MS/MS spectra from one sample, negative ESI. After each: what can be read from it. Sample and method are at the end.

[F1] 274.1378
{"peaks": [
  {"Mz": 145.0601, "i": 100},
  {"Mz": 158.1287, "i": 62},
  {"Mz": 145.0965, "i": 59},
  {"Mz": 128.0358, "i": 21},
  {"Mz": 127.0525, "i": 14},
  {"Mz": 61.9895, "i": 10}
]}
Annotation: Precursor loses C5H7NO3 to 145.0965. Small ions: 145.0965 C6H13N2O2-, 145.0601 C5H9N2O3-. Formula candidates: C11H20N3O5- (score 0.14, explains 100%). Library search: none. The spectrum may be mixed. tR 399 s. Collision energy 30.

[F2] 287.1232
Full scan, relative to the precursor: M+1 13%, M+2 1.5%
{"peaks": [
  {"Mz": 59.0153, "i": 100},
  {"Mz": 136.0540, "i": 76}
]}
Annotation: Tentative composition C12H19N2O6-. Another ion of the same compound would help confirm this. Estimated probability 0.84. tR 386 s. Collision energy 30.
Peak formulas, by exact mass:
  59.0153 C2H3O2-

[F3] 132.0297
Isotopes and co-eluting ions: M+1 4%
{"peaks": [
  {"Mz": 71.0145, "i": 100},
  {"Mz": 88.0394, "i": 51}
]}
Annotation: Likely formula C4H7NO4 ([M-H]-, ion C4H6NO4-). A better scan would help confirm this. Estimated probability 0.88. tR 391 s. Collision energy 30.
Peak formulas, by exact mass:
  71.0145 C3H3O2-
  88.0394 C3H6NO2-
Structure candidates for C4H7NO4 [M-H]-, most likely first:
  Aspartic acid, NC(CC(=O)O)C(=O)O, p=39%
  Iminodiacetic acid, O=C(O)CNCC(=O)O, p=7%
  not listed, p=54%

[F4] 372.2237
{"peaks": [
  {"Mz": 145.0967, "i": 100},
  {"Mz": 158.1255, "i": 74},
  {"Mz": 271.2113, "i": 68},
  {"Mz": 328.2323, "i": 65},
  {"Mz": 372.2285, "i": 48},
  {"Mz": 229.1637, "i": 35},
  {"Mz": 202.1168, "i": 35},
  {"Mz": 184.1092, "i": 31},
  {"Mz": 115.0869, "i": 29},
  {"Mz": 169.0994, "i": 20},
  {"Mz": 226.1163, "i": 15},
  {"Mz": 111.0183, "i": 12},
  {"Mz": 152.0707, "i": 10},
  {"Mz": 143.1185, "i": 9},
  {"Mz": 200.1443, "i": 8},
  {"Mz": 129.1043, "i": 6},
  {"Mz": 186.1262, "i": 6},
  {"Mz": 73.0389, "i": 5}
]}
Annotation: Precursor loses CO2 to 328.2323. Small ions: 145.0967 C6H13N2O2-, 115.0869 C5H11N2O-, 111.0183 C4H3N2O2-, 73.0389 C2H5N2O-. No confident formula. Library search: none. tR 387 s. Collision energy 30.

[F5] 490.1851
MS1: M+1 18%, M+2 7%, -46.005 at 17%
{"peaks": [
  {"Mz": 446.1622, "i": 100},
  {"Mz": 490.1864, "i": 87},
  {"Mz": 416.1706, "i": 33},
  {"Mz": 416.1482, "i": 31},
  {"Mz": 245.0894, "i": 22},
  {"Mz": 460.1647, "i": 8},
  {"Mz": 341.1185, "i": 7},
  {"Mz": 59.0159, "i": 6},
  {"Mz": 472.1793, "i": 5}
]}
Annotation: Formula candidates: C20H32N3O9S- (score 0.18, explains 94%). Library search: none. tR 392 s. Collision energy 30.

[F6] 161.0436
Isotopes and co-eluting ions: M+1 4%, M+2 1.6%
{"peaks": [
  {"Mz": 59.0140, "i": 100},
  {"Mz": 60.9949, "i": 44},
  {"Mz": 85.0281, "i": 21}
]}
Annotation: Tentative composition C6H9O5-. Estimated probability 0.62. tR 381 s. Collision energy 30.
Peak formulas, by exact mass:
  59.0140 C2H3O2-
  60.9949 CHO3-
  85.0281 C4H5O2-

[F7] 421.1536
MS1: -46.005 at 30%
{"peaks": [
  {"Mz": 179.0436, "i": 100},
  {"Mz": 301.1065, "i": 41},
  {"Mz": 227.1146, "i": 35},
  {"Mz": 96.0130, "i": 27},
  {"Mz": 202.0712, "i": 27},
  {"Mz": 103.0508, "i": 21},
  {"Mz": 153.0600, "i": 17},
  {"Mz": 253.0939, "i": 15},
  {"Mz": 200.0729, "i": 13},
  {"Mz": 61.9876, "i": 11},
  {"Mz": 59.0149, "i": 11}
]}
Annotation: Small ions: 59.0149 C2H3O2-. Formula candidates: C19H25N4O5S- (score 0.21, explains 100%). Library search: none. tR 400 s. Collision energy 30.

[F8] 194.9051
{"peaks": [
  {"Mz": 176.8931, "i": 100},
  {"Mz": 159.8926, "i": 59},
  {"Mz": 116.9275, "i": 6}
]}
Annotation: Reads as inorganic or metal-containing ion. Estimated probability 0.80. tR 388 s. Collision energy 30.

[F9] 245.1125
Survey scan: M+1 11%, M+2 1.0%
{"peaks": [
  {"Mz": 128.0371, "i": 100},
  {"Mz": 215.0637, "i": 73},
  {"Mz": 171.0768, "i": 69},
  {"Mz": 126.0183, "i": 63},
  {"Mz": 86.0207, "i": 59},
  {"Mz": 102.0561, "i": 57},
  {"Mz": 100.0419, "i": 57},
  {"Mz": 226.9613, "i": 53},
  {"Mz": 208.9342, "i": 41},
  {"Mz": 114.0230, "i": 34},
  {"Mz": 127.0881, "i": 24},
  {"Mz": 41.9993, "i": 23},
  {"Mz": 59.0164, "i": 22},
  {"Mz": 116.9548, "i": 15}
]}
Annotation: Tentative composition C10H17N2O5-. A better scan would help confirm this. Estimated probability 0.77. tR 400 s. Collision energy 30.
Peak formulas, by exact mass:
  41.9993 CNO-
  100.0419 C4H6NO2-
  102.0561 C4H8NO2-
  126.0183 C5H4NO3-
  127.0881 C6H11N2O-
  171.0768 C7H11N2O3-

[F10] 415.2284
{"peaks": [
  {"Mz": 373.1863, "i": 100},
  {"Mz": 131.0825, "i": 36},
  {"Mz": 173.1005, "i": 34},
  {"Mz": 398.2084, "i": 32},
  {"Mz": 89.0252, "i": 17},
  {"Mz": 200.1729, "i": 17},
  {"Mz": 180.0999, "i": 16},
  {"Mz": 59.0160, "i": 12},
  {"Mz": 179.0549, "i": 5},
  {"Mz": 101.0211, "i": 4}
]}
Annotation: Likely formula C17H32N6O6 ([M-H]-, ion C17H31N6O6-). Likely class: Polypeptides. A better scan would help confirm this. Estimated probability 0.92. tR 384 s. Collision energy 30.
Peak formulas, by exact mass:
  89.0252 C3H5O3-
  131.0825 C5H11N2O2-
  373.1863 C14H25N6O6-
  398.2084 C17H28N5O6-

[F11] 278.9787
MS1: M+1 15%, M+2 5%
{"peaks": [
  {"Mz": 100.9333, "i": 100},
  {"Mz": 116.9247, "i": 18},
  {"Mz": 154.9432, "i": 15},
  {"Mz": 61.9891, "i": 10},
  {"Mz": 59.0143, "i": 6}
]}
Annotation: Reads as inorganic or metal-containing ion. Estimated probability 0.80. tR 383 s. Collision energy 30.

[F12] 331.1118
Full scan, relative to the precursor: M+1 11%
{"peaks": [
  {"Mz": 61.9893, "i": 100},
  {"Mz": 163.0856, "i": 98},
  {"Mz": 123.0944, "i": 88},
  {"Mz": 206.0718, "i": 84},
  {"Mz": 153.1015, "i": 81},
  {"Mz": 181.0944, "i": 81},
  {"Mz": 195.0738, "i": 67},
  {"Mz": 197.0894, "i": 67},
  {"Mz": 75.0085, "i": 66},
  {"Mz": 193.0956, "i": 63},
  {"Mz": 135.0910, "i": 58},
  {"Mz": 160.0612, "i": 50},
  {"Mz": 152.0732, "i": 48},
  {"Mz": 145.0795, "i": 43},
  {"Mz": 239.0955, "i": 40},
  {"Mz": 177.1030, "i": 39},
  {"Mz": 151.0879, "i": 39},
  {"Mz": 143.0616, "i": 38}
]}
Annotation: Small ions: 123.0944 C7H11N2-, 75.0085 C2H3O3-. No confident formula. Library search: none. tR 386 s. Collision energy 30.

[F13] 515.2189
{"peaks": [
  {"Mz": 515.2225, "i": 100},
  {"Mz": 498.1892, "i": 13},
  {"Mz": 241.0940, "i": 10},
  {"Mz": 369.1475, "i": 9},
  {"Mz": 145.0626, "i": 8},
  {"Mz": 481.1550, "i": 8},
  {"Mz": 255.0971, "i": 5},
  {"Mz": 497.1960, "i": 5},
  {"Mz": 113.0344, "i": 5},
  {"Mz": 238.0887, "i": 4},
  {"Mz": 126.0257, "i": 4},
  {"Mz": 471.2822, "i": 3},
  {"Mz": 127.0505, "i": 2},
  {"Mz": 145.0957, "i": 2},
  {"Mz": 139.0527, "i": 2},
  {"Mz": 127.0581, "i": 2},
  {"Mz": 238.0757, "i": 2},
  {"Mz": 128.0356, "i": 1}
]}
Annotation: Precursor loses NH3 to 498.1892. Formula candidates: C27H35N2O6S- (score 0.27, explains 78%); C22H35N4O8S- (score 0.17, explains 78%). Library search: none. tR 401 s. Collision energy 30.

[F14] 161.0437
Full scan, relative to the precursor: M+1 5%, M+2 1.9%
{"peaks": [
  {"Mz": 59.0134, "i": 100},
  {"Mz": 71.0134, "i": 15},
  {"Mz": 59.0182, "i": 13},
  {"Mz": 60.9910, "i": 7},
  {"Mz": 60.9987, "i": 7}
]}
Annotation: Likely formula C6H10O5 ([M-H]-, ion C6H9O5-). Estimated probability 0.72. tR 383 s. Collision energy 30.
Peak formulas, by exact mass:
  59.0134 C2H3O2-
  71.0134 C3H3O2-
Structure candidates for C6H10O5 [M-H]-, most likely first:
  3,6-anhydro-galactose, OC1OC2COC(C1O)C2O, p=5%
  Lichenin, OCC1OC=C(O)C(O)C1O, p=4%
  5-(1-hydroxyethenyl)oxolane-2,3,4-triol, C=C(O)C1OC(O)C(O)C1O, p=4%
  not listed, p=87%

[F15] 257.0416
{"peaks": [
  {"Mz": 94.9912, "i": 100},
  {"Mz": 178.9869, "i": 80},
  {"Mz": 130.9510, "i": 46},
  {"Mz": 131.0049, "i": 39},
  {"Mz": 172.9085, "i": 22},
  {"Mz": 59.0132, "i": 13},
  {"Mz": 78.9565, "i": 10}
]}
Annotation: Small ions: 59.0132 C2H3O2-. Formula candidates: C10H13N2O2S2- (score 0.77, explains 89%). The first would be C10H14N2O2S2 as [M-H]-. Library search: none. The spectrum may be mixed. tR 402 s. Collision energy 30.

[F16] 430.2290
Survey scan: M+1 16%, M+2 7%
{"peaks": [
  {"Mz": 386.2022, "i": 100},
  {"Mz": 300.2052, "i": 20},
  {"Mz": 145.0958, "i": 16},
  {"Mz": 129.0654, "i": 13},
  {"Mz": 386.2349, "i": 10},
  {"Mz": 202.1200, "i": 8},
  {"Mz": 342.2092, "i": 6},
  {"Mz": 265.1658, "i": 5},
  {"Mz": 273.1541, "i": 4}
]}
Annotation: No confident formula. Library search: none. tR 385 s. Collision energy 30.

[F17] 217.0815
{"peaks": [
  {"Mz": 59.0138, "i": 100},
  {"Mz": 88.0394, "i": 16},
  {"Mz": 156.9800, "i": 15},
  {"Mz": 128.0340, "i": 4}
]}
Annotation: Tentative composition C8H13N2O5-. Estimated probability 0.51. The spectrum may be mixed. tR 392 s. Collision energy 30.
Peak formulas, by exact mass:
  59.0138 C2H3O2-
  88.0394 C3H6NO2-
  128.0340 C5H6NO3-
Structure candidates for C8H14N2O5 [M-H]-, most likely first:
  CC(=O)OCC(NC(=O)C(C)N)C(=O)O (in silico), p=13%
  not listed, p=87%

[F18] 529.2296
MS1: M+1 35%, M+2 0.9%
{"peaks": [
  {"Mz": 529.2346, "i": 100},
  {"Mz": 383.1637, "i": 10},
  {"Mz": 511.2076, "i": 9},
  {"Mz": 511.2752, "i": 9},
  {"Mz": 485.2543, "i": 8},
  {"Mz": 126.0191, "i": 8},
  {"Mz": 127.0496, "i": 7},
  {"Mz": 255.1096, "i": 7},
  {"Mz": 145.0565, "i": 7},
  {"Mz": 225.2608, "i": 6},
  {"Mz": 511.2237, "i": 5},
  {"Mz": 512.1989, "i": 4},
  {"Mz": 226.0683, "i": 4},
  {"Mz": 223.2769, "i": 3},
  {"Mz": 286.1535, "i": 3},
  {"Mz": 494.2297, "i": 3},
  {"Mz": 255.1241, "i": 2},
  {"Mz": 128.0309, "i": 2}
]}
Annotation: Tentative composition C20H33N8O9-. A better scan would help confirm this. Estimated probability 0.72. tR 402 s. Collision energy 30.
Peak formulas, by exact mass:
  126.0191 C5H4NO3-
  511.2237 C20H31N8O8-
  529.2346 precursor

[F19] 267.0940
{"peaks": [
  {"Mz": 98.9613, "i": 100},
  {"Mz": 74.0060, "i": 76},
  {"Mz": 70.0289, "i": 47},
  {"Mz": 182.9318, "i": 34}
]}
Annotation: Tentative composition C10H16N2NaO5-. Another ion of the same compound would help confirm this. Much of the strong signal is not assigned to this ion. The spectrum may be mixed. tR 399 s. Collision energy 30.

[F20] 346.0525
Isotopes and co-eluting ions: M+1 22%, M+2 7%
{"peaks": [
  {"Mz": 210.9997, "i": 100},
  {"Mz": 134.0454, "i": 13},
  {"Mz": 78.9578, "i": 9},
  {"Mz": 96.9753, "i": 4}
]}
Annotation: Composition C10H13N5O7P-; not identified further. tR 393 s. Collision energy 30.

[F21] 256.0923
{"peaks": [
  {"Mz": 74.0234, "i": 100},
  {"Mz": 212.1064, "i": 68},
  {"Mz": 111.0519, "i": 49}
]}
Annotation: Tentative composition C10H14N3O5-. tR 386 s. Collision energy 30.

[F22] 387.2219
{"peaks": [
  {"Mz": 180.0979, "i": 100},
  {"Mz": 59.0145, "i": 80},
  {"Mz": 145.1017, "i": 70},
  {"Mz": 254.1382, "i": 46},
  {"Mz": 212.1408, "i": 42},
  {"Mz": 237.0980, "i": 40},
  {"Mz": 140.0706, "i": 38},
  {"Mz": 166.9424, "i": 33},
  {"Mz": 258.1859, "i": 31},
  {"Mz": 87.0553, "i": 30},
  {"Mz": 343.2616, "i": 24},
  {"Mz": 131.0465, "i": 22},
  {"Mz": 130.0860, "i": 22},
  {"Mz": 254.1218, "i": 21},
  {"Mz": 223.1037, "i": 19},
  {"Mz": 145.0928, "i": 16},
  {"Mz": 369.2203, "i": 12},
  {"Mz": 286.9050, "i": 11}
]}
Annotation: Small ions: 87.0553 C3H7N2O-, 59.0145 C2H3O2-. No confident formula. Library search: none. The spectrum may be mixed. tR 387 s. Collision energy 30.

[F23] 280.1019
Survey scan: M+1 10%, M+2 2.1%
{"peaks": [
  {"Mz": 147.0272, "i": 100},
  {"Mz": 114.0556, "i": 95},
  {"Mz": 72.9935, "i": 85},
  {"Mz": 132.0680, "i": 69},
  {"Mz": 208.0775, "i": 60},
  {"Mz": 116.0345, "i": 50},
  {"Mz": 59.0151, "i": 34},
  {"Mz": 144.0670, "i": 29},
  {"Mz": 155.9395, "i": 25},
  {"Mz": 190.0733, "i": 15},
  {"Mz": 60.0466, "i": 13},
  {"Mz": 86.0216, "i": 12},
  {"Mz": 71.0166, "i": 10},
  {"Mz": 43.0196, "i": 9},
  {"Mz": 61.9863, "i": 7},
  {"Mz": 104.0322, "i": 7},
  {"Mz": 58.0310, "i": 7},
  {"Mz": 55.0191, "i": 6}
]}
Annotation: Likely formula C10H19NO8 ([M-H]-, ion C10H18NO8-). Estimated probability 0.86. tR 383 s. Collision energy 30.
Peak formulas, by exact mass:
  43.0196 C2H3O-
  55.0191 C3H3O-
  58.0310 C2H4NO-
  59.0151 C2H3O2-
  60.0466 C2H6NO-
  72.9935 C2HO3-
  114.0556 C5H8NO2-
  116.0345 C4H6NO3-
  132.0680 C5H10NO3-
  144.0670 C6H10NO3-
  190.0733 C7H12NO5-

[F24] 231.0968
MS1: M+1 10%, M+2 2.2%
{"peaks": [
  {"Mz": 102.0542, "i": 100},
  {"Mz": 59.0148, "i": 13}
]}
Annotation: Tentative composition C9H15N2O5-. A better scan would help confirm this. Estimated probability 0.70. tR 400 s. Collision energy 30.
Peak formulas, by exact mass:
  59.0148 C2H3O2-
  102.0542 C4H8NO2-
Structure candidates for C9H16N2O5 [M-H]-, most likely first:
  gamma-Glutamyl-2-aminobutyric acid, CCC(NC(=O)CCC(N)C(=O)O)C(=O)O, p=33%
  gamma-Glutamyl-GABA, NC(CCC(=O)NCCCC(=O)O)C(=O)O, p=4%
  not listed, p=63%

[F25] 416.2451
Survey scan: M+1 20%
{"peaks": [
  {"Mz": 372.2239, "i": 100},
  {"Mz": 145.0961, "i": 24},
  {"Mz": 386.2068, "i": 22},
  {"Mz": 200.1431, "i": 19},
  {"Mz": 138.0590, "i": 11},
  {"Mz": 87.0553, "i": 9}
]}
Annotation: Small ions: 145.0961 C6H13N2O2-, 87.0553 C3H7N2O-. No confident formula. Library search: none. tR 398 s. Collision energy 30.

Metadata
Instrument: ABI Sciex 6600 TripleTOF
Preparation in this study: Frozen holobiont ground, extracted with methanol/acetonitrile/water (2:2:1), dried, reconstituted in acetonitrile/water; HILIC (BEH Amide) LC-MS/MS on TripleTOF 6600, IDA, positive and negative modes.
Run type: pooled QC
Method: HILIC, negative mode
Sample metadata: chromatography: HILIC; ACQUITY UPLC BEH Amide (100 x 2.1mm,1.7um); sample source: holobiont; material: Holobiont
Study: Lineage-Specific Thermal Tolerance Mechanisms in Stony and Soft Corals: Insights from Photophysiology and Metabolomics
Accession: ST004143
